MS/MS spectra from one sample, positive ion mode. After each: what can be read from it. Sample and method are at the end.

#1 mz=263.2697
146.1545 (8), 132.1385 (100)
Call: Tentative composition C14H35N2O2+. This scan alone may not settle the call. Confidence 0.70. Retention 26.7 min.
Fragment ions: 132.1385 C7H18NO+; 146.1545 C8H20NO+

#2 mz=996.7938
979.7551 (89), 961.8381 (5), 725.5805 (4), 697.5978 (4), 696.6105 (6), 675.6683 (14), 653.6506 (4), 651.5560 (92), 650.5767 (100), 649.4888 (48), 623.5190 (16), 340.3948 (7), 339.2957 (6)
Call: Tentative composition C65H104NO6+. What was isolated is the M+2 isotope of that ion. Retention 26.8 min.

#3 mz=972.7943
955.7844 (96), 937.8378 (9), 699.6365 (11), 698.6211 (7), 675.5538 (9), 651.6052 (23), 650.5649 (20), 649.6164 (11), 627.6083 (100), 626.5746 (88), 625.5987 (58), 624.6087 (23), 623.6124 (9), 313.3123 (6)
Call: Tentative composition C63H104NO6+. What was isolated is the M+2 isotope of that ion. Confidence 0.59. Retention 27.0 min.

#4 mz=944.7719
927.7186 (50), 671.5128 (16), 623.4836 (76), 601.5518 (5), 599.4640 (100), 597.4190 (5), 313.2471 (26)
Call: Tentative composition C61H102NO6+. This scan alone may not settle the call. Much of the strong signal is not assigned to this ion. Retention 27.0 min.

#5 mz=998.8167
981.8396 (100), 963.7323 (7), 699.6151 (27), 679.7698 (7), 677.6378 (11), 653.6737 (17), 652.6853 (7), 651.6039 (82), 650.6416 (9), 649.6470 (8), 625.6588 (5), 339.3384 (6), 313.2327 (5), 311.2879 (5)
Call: Tentative composition C65H108NO6+. This scan alone may not settle the call. Retention 27.2 min.

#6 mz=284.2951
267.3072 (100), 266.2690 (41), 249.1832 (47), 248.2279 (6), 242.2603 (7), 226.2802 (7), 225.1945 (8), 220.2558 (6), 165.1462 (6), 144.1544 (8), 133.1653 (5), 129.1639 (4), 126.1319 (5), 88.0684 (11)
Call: Tentative composition C18H38NO+. Much of the strong signal is not assigned to this ion. Retention 27.2 min.

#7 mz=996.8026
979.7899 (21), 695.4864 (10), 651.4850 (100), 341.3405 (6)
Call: Tentative composition C65H106NO6+. Class: Glycerolipids. Confidence 0.86. Retention 27.3 min.
Fragment ions: 651.4850 C41H65NO5+•

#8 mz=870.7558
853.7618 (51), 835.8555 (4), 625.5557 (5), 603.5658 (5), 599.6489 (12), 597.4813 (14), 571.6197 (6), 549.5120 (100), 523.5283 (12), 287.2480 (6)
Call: Tentative composition C55H100NO6+. Class: Glycerolipids. Confidence 0.83. Retention 27.3 min.
Fragment ions: 571.6197 C41H79+; 599.6489 C43H83+; 625.5557 C42H73O3+

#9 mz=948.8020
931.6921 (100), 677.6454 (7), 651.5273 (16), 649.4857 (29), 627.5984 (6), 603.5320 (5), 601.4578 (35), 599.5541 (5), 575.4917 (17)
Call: Tentative composition C61H106NO6+. Much of the strong signal is not assigned to this ion. Retention 27.4 min.

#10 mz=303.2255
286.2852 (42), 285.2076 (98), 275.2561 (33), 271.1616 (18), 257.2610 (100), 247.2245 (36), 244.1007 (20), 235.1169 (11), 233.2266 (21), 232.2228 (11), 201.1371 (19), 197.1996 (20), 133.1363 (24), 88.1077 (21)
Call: Tentative composition C13H32N2NaO4+. This ion alone may not settle the call. Much of the strong signal is not assigned to this ion. Retention 27.4 min.

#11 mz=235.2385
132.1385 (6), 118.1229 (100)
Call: Tentative composition C12H31N2O2+. This scan alone may not settle the call. Confidence 0.85. Retention 27.5 min.
Fragment ions: 118.1229 C6H16NO+; 132.1385 C7H18NO+

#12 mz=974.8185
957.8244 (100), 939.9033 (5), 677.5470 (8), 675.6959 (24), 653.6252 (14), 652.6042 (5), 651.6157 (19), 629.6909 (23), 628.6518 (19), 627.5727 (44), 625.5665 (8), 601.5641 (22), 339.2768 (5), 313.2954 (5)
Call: The ion is C63H108NO6+. Retention 27.5 min.

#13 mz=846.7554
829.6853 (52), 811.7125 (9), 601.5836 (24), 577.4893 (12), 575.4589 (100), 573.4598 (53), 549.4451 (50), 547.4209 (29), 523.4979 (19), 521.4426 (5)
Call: Tentative composition C53H100NO6+. Retention 27.5 min.

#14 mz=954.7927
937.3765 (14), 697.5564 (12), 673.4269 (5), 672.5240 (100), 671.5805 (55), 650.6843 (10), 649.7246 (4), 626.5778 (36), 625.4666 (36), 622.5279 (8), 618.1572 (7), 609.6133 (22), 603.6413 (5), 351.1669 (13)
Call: Tentative composition C63H104NO5+. This ion alone may not settle the call. Retention 27.6 min.

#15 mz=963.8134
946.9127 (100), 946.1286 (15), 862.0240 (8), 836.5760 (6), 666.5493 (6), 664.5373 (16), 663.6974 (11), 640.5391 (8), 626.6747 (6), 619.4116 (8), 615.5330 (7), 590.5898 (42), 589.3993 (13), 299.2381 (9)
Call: Tentative composition C61H107N2O6+. This ion alone may not settle the call. Much of the strong signal is not assigned to this ion. Retention 27.6 min.

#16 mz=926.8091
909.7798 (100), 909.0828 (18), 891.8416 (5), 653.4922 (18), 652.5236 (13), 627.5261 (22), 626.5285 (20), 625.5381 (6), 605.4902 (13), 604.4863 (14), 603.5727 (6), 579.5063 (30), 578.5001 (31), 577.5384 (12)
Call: Tentative composition C59H106NO6+. What was isolated is the M+2 isotope of that ion. Retention 27.8 min.

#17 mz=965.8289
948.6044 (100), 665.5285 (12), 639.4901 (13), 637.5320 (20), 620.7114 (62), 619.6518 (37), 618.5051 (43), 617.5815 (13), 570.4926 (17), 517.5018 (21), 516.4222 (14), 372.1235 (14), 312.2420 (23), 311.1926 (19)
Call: Tentative composition C61H109N2O6+. This ion alone may not settle the call. Retention 27.8 min.

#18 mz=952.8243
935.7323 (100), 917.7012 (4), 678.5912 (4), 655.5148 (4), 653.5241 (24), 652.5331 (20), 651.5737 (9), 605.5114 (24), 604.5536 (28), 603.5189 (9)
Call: Tentative composition C61H108NO6+. What was isolated is the M+2 isotope of that ion. Retention 27.8 min.

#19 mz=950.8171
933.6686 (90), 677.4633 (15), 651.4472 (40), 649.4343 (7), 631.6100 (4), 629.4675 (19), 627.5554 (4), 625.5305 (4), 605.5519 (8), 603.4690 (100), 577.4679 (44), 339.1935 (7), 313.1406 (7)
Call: The ion is C61H108NO6+. This scan alone may not settle the call. Much of the strong signal is not assigned to this ion. Retention 27.9 min.

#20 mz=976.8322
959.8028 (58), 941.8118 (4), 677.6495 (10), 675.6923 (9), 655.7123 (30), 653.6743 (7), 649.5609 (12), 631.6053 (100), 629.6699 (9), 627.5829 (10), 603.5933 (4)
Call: Tentative composition C63H110NO6+. Retention 28.0 min.
Fragment ions: 631.6053 C42H79O3+; 655.7123 C47H91+; 677.6495 C47H83NO+•

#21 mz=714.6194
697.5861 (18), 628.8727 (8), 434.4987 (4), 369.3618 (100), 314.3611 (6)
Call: Tentative composition C49H80NO2+. Confidence 0.72. Retention 28.1 min.

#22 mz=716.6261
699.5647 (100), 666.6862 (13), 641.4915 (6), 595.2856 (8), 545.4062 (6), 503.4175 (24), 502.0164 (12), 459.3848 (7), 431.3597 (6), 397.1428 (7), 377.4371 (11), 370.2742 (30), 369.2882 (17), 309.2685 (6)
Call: Tentative composition C49H80NO2+. What was isolated is the M+2 isotope of that ion. Retention 28.1 min.

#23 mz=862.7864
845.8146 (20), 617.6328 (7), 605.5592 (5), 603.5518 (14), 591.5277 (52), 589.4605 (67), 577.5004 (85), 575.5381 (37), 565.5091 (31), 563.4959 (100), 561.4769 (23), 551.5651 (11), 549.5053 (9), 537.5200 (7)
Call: The ion is C54H104NO6+. Retention 28.2 min.

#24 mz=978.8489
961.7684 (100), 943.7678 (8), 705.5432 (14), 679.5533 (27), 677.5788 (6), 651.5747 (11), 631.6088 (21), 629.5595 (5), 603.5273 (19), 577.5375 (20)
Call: Tentative composition C63H112NO6+. Much of the strong signal is not assigned to this ion. Retention 28.2 min.

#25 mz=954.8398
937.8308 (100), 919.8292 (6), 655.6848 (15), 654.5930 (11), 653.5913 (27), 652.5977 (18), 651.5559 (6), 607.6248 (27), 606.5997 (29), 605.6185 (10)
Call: The ion is C61H110NO6+. What was isolated is the M+2 isotope of that ion. Retention 28.2 min.

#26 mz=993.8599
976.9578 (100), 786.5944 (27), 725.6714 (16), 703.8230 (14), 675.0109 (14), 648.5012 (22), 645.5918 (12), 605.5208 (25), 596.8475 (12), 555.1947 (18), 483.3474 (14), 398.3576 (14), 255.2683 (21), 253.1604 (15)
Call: Tentative composition C63H113N2O6+. This ion alone may not settle the call. Retention 28.3 min.

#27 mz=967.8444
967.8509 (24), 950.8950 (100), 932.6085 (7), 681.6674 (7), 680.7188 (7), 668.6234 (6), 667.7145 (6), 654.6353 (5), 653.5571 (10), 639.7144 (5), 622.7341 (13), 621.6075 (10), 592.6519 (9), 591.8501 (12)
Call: Tentative composition C61H111N2O6+. This ion alone may not settle the call. Much of the strong signal is not assigned to this ion. Retention 28.3 min.

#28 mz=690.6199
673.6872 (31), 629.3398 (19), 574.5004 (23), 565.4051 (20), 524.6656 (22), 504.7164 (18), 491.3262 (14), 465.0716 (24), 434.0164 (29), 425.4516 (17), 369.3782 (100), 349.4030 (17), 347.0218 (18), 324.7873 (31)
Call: Tentative composition C47H80NO2+. This scan alone may not settle the call. Retention 28.4 min.

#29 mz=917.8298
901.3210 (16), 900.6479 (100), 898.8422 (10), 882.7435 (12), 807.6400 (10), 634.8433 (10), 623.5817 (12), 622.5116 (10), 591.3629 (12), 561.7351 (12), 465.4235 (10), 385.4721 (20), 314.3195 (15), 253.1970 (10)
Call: Tentative composition C57H109N2O6+. This ion alone may not settle the call. Much of the strong signal is not assigned to this ion. Retention 28.4 min.

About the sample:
Organism: Homo sapiens
Acquired on: LTQ Orbitrap Velos
Strain: HEK293T-ACE2
Material: cells
Treatment: SARS-CoV-2 infection (USA-WA1/2020)
Title: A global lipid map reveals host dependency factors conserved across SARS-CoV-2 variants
